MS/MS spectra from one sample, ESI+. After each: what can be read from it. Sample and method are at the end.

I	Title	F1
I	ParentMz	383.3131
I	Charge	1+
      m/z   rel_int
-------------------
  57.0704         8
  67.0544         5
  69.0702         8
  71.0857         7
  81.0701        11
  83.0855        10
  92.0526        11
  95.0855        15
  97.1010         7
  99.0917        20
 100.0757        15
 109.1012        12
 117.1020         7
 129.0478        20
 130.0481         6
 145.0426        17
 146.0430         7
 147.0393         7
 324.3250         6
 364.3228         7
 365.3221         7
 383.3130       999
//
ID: Composition C21H44NaO4+; not identified further. This ion alone may not settle the call. Observed at 2.9 min.

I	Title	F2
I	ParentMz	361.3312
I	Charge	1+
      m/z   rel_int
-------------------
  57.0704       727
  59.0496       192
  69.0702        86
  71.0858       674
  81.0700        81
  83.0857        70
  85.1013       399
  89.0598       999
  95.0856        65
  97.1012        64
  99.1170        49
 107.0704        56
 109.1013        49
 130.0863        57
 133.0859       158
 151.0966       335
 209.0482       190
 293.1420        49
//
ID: Tentatively 2-[2-(2-pentadecoxyethoxy)ethoxy]ethanol, CCCCCCCCCCCCCCCOCCOCCOCCO or a related isomer (C21H44O4, [M+H]+). Likely class: Organooxygen compounds. Observed at 2.9 min.
Ranked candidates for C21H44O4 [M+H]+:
  2-[2-(2-pentadecoxyethoxy)ethoxy]ethanol, CCCCCCCCCCCCCCCOCCOCCOCCO, p=0.64
  none of these, p=0.36
Peak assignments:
  57.0704 C4H9+
  59.0496 C3H7O+
  69.0702 C5H9+
  71.0858 C5H11+
  81.0700 C6H9+
  83.0857 C6H11+
  85.1013 C6H13+
  95.0856 C7H11+
  97.1012 C7H13+
  99.1170 C7H15+
  107.0704 C4H11O3+
  109.1013 C8H13+
  151.0966 C6H15O4+

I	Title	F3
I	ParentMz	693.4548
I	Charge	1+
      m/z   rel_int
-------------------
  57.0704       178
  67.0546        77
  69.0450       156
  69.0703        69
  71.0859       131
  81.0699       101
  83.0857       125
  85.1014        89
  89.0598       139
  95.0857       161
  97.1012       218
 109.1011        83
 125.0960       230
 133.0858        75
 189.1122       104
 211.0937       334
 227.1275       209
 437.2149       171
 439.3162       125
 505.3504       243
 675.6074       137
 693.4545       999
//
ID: Tentative composition C37H66NaO10+. Observed at 2.9 min.
Peak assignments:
  57.0704 C4H9+
  67.0546 C5H7+
  69.0703 C5H9+
  71.0859 C5H11+
  81.0699 C6H9+
  83.0857 C6H11+
  85.1014 C6H13+
  95.0857 C7H11+
  97.1012 C7H13+
  109.1011 C8H13+
  125.0960 C8H13O+
  189.1122 C9H17O4+
  211.0937 C9H16NaO4+
  227.1275 C12H19O4+
  437.2149 C21H34NaO8+
  505.3504 C28H50NaO6+
  693.4545 C37H66NaO10+ precursor

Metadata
Mass spectrometer: Q Exactive
Method: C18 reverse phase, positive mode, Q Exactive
Run type: blank
Dataset: ONR Primary - plasma
